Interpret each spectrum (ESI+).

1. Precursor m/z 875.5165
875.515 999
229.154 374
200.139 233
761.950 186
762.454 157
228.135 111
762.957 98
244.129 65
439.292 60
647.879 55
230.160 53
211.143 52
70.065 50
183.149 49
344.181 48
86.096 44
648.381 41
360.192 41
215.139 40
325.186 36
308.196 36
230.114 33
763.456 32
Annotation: Low-mass fragments fit 86.096 C5H12N+, 70.065 C4H8N+. Eluted at 6.8 min.

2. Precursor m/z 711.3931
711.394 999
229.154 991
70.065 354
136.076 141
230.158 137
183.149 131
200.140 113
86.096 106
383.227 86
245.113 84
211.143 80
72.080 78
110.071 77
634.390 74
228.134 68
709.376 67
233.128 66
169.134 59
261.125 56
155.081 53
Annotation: Low-mass fragments fit 169.134 C9H17N2O+, 136.076 C8H10NO+, 110.071 C5H8N3+, 86.096 C5H12N+, 72.080 C4H10N+, 70.065 C4H8N+. Often a marker: 70.065 (proline immonium); isomers are possible. Eluted at 7.1 min.

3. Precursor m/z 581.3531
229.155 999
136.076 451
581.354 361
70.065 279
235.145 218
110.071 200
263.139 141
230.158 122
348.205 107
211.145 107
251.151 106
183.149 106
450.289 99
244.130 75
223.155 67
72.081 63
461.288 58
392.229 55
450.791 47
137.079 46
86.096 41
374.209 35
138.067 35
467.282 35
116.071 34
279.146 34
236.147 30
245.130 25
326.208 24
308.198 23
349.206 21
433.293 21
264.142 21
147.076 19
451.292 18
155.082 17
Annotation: Ranked ion formulas (unconfirmed): C29H49N4O8+ (92% of fragment height). Low-mass fragments fit 136.076 C8H10NO+, 72.081 C4H10N+, 70.065 C4H8N+. Often a marker: 136.076 (tyrosine immonium), 70.065 (proline immonium); isomers are possible. Eluted at 6.7 min.

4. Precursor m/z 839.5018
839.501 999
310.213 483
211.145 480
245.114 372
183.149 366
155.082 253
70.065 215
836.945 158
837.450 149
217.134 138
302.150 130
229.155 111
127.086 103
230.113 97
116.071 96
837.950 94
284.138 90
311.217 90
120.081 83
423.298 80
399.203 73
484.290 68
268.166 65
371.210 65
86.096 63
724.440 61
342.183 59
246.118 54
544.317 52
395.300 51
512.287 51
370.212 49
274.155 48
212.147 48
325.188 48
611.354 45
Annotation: Likely formula C43H66N8O9 ([M+H]+, ion C43H67N8O9+). Eluted at 6.6 min.
Assigned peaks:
- 70.065 C4H8N+
- 86.096 C5H12N+
- 116.071 C5H10NO2+
- 127.086 C6H11N2O+
- 155.082 C7H11N2O2+
- 211.145 C11H19N2O2+
- 217.134 C13H17N2O+
- 229.155 C11H21N2O3+
- 230.113 C9H16N3O4+
- 268.166 C13H22N3O3+
- 274.155 C15H20N3O2+
- 302.150 C16H20N3O3+
- 310.213 C16H28N3O3+
- 370.212 C21H28N3O3+
- 544.317 C33H42N3O4+
- 839.501 precursor

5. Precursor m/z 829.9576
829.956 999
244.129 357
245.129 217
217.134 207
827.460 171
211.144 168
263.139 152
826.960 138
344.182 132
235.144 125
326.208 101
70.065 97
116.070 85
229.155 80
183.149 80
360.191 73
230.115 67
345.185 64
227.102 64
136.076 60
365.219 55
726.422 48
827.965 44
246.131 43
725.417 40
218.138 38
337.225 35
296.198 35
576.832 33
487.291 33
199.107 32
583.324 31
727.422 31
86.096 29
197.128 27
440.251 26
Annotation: Low-mass fragments fit 136.076 C8H10NO+, 116.070 C5H10NO2+, 86.096 C5H12N+, 70.065 C4H8N+. Often a marker: 136.076 (tyrosine immonium), 70.065 (proline immonium); isomers are possible. Eluted at 6.6 min.

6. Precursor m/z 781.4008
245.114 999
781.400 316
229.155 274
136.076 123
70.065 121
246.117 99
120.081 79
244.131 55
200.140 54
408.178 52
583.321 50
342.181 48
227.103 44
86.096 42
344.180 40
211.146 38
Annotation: Low-mass fragments fit 136.076 C8H10NO+, 70.065 C4H8N+. Eluted at 6.7 min.

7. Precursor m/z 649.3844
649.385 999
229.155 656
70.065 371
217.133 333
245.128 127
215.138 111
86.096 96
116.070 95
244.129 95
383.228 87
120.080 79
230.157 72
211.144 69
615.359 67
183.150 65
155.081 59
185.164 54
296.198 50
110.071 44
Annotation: Low-mass fragments fit 116.070 C5H10NO2+, 86.096 C5H12N+, 70.065 C4H8N+. Often a marker: 70.065 (proline immonium); isomers are possible. Eluted at 7.0 min.

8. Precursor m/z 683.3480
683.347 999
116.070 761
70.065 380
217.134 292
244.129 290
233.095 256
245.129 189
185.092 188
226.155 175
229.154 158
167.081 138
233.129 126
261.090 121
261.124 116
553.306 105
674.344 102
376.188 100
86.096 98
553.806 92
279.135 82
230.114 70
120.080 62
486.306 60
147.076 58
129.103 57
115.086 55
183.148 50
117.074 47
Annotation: Low-mass fragments fit 167.081 C8H11N2O2+, 147.076 C5H11N2O3+, 129.103 C6H13N2O+, 116.070 C5H10NO2+, 115.086 C5H11N2O+, 86.096 C5H12N+, 70.065 C4H8N+. Often a marker: 70.065 (proline immonium); isomers are possible. Eluted at 6.5 min.

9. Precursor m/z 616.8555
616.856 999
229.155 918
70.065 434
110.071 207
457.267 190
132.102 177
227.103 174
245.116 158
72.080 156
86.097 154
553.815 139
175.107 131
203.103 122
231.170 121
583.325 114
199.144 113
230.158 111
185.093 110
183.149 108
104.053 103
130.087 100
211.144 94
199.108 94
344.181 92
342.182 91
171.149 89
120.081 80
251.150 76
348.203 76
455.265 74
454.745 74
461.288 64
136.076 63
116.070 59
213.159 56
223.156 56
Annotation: Low-mass fragments fit 171.149 C9H19N2O+, 136.076 C8H10NO+, 130.087 C6H12NO2+, 116.070 C5H10NO2+, 110.071 C5H8N3+, 86.097 C5H12N+, 72.080 C4H10N+, 70.065 C4H8N+. Often a marker: 110.071 (histidine immonium), 86.097 (leucine or isoleucine immonium), 70.065 (proline immonium); isomers are possible. Eluted at 6.6 min.

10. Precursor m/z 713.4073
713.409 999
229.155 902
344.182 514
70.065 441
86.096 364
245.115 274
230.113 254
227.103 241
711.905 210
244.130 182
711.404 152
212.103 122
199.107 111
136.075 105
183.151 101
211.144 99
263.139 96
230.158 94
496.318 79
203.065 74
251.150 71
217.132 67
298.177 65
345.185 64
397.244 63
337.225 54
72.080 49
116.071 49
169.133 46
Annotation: Low-mass fragments fit 116.071 C5H10NO2+, 86.096 C5H12N+, 72.080 C4H10N+, 70.065 C4H8N+. Often a marker: 86.096 (leucine or isoleucine immonium), 70.065 (proline immonium); isomers are possible. Eluted at 6.7 min.

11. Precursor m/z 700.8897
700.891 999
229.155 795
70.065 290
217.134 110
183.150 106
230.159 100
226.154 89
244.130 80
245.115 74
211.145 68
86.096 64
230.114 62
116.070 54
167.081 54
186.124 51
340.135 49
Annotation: Low-mass fragments fit 116.070 C5H10NO2+, 86.096 C5H12N+, 70.065 C4H8N+. Often a marker: 70.065 (proline immonium); isomers are possible. Eluted at 6.6 min.

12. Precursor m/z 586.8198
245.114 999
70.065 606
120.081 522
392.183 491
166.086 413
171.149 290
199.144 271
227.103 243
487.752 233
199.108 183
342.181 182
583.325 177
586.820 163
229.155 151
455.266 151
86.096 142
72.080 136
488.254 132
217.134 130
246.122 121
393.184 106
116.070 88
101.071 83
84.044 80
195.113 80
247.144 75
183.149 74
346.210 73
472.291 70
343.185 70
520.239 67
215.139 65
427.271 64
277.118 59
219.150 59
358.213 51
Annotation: Low-mass fragments fit 116.070 C5H10NO2+, 101.071 C4H9N2O+, 86.096 C5H12N+, 84.044 C4H6NO+, 72.080 C4H10N+, 70.065 C4H8N+. Often a marker: 70.065 (proline immonium); isomers are possible. Eluted at 6.5 min.

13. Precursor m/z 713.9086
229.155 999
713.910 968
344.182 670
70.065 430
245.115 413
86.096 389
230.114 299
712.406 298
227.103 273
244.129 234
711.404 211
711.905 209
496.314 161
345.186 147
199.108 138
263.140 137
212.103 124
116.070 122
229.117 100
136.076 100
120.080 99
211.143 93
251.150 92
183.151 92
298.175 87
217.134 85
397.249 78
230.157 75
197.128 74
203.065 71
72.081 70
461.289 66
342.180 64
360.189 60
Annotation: Low-mass fragments fit 116.070 C5H10NO2+, 86.096 C5H12N+, 72.081 C4H10N+, 70.065 C4H8N+. Often a marker: 86.096 (leucine or isoleucine immonium), 70.065 (proline immonium); isomers are possible. Eluted at 6.7 min.

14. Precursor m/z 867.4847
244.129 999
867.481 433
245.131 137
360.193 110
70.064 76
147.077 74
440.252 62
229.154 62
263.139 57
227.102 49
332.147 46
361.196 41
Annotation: Low-mass fragments fit 147.077 C5H11N2O3+, 70.064 C4H8N+. Eluted at 7.0 min.

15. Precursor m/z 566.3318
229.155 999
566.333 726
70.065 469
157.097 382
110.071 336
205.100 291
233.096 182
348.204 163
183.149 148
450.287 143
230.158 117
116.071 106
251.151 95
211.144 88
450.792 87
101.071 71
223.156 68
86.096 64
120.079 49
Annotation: Low-mass fragments fit 116.071 C5H10NO2+, 110.071 C5H8N3+, 101.071 C4H9N2O+, 86.096 C5H12N+, 70.065 C4H8N+. Often a marker: 110.071 (histidine immonium), 70.065 (proline immonium); isomers are possible. Eluted at 6.6 min.

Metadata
Mass spectrometer: impact
Extract: solid-phase extraction
Run type: medium control
Medium: LB
Time: 48 h
Data set: Burkholderia trimethoprim LB
Tags: Burkholderia, Trimethoprim
